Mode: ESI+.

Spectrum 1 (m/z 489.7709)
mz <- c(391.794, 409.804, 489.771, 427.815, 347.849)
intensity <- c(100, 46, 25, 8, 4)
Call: Reads as inorganic or metal-containing ion. Confidence 0.80. RT = 1.8 min

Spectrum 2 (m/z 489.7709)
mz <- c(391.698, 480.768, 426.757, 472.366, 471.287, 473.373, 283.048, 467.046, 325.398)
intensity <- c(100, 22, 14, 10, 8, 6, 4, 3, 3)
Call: Reads as inorganic or metal-containing ion. This scan alone may not settle the call. Confidence 0.78. RT = 1.8 min

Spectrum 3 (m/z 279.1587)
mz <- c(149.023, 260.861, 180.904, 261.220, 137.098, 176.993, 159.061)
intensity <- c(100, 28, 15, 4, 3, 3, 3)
ion <- c("C8H5O3+ loss of C8H18O", NA, NA, NA, NA, NA, NA)
Call: C16H23O4+; most likely C16H22O4 as [M+H]+. No structure assigned. Class: Benzene and substituted derivatives. Confidence 0.87. RT = 1.9 min.
Chance of each structure for C16H22O4 [M+H]+: Dibutyl phthalate, CCCCOC(=O)c1ccccc1C(=O)OCCCC 0.30; MEHP, CCCCC(CC)COC(=O)c1ccccc1C(=O)O 0.11; Diisobutyl phthalate, CC(C)COC(=O)c1ccccc1C(=O)OCC(C)C 0.10; Octyl hydrogen phthalate, CCCCCCCCOC(=O)c1ccccc1C(=O)O 0.06; none of these 0.43

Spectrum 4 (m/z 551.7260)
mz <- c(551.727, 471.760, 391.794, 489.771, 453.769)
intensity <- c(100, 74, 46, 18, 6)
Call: Reads as inorganic or metal-containing ion. Confidence 0.80. RT = 1.9 min

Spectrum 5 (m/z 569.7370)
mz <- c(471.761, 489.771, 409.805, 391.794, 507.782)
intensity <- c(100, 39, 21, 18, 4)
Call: Reads as inorganic or metal-containing ion. Confidence 0.80. RT = 2.0 min

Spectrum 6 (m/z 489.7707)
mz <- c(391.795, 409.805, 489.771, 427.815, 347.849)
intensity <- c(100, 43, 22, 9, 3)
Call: Reads as inorganic or metal-containing ion. Confidence 0.80. RT = 2.0 min

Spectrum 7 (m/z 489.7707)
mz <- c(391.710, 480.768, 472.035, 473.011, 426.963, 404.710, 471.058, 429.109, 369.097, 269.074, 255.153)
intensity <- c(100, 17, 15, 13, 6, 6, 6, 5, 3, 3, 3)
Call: Reads as inorganic or metal-containing ion. This scan alone may not settle the call. Confidence 0.78. RT = 2.0 min

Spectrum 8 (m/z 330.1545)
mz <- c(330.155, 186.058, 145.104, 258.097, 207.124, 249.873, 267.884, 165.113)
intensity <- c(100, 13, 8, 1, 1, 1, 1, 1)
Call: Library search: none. Tentative formulas, best first: C16H28NO2S2+ (68% of fragment height). If right, neutral C16H27NO2S2, [M+H]+. Assuming C16H28NO2S2+: main product ions: 258.097 C12H20NOS2+, 207.124 C10H23S2+, 186.058 C8H12NO2S+, 145.104 C8H17S+. RT = 2.1 min

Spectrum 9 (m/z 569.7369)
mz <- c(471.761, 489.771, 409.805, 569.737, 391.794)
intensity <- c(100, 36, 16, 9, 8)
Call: Reads as inorganic or metal-containing ion. Confidence 0.80. RT = 2.2 min

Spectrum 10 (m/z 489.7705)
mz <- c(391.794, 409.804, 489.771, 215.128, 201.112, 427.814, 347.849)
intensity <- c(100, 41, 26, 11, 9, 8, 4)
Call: Reads as inorganic or metal-containing ion. Confidence 0.80. RT = 2.2 min

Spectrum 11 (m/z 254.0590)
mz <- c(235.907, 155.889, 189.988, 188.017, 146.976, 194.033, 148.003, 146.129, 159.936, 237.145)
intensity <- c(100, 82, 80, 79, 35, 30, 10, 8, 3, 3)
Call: The ion is C10H12N3O3S+. This scan alone may not settle the call. Some main peaks are unassigned, so the spectrum may be mixed. RT = 2.3 min

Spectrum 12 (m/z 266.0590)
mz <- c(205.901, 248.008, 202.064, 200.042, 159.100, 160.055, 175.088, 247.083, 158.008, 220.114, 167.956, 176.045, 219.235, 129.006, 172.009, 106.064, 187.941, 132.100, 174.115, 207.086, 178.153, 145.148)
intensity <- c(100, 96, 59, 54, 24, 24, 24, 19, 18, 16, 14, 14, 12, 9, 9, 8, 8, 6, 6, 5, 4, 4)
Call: The ion is C11H12N3O3S+. This scan alone may not settle the call. Some main peaks are unassigned, so the spectrum may be mixed. RT = 2.3 min

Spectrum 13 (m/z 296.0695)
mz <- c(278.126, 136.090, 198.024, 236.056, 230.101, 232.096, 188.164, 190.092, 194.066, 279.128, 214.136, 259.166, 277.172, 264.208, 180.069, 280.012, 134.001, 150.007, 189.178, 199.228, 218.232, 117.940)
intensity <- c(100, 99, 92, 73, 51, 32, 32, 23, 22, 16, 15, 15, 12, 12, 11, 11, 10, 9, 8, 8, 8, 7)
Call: The ion is C12H14N3O4S+. This scan alone may not settle the call. Some main peaks are unassigned, so the spectrum may be mixed. RT = 2.3 min

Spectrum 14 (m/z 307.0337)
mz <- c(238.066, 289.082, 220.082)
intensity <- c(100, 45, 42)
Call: Ion formula probably C7H17O9P2+. This ion alone may not settle the call. Some main peaks are unassigned, so the spectrum may be mixed. RT = 2.3 min

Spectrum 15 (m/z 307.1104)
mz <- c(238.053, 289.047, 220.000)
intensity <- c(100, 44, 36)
ion <- c("C11H12NO3S+ loss of C4H7N", NA, NA)
Call: Ion formula probably C15H19N2O3S+. Confidence 0.64. RT = 2.4 min

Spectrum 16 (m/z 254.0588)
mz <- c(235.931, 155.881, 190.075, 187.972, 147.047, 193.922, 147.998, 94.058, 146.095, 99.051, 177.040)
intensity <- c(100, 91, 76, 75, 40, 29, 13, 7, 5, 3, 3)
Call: The ion is C10H12N3O3S+. This scan alone may not settle the call. Some main peaks are unassigned, so the spectrum may be mixed. RT = 2.4 min

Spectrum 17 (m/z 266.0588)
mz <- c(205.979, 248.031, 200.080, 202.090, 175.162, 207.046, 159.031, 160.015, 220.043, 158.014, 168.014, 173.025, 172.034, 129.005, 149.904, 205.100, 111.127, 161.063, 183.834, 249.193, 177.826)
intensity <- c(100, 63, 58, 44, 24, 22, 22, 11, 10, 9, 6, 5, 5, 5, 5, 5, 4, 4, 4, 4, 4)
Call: The ion is C11H12N3O3S+. This scan alone may not settle the call. RT = 2.4 min

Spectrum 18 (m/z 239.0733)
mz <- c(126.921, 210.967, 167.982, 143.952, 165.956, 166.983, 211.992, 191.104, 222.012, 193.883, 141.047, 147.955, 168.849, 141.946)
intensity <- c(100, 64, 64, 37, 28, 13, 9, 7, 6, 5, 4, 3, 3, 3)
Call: The ion is C10H9F2N4O+. This scan alone may not settle the call. Some main peaks are unassigned, so the spectrum may be mixed. RT = 2.5 min

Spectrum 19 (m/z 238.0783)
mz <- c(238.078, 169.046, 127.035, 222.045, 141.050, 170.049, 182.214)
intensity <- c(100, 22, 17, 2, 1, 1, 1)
ion <- c("precursor", "C9H7F2O+ loss of C2H3N3", "C7H5F2+ loss of C4H5N3O", NA, NA, NA, NA)
Call: [M+H]+ of C11H9F2N3O; a weak lead is Fc1ccc(C2(Cn3cncn3)CO2)c(F)c1 or something close to it. Confidence 0.52. RT = 2.5 min.
Chance of each structure for C11H9F2N3O [M+H]+: Fc1ccc(C2(Cn3cncn3)CO2)c(F)c1 0.29; none of these 0.71

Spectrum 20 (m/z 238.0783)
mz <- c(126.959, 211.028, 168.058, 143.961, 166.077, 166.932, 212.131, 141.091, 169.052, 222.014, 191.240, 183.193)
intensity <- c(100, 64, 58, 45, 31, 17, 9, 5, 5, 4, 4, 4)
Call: The ion is C11H10F2N3O+. This scan alone may not settle the call. Some main peaks are unassigned, so the spectrum may be mixed. RT = 2.5 min

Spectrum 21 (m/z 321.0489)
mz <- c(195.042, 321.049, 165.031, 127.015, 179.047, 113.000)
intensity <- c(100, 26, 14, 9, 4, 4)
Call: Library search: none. Tentative formulas, best first: C8H19O9P2+ (100% of fragment height). If right, neutral C8H18O9P2, [M+H]+. Assuming C8H19O9P2+: assigned ions: 195.042 C6H12O5P+, 165.031 C5H10O4P+, 127.015 C2H8O4P+. RT = 2.5 min

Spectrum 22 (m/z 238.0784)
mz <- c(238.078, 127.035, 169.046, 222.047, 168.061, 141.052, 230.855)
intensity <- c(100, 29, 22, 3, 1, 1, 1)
ion <- c("precursor", "C7H5F2+ loss of C4H5N3O", "C9H7F2O+ loss of C2H3N3", "C10H6F2N3O+ loss of CH4", NA, NA, NA)
Call: [M+H]+ of C11H9F2N3O; a weak lead is Fc1ccc(C2(Cn3cncn3)CO2)c(F)c1 or something close to it. Confidence 0.52. RT = 2.6 min.
Chance of each structure for C11H9F2N3O [M+H]+: Fc1ccc(C2(Cn3cncn3)CO2)c(F)c1 0.29; none of these 0.71

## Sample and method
Source: Homo sapiens
Mass spectrometer: LTQ Velos ETD
Sample: material: cerebrospinal fluid; clinical group: undiagnosed disease patient or family member; method: lipidomics LC-MS/MS positive mode
Title: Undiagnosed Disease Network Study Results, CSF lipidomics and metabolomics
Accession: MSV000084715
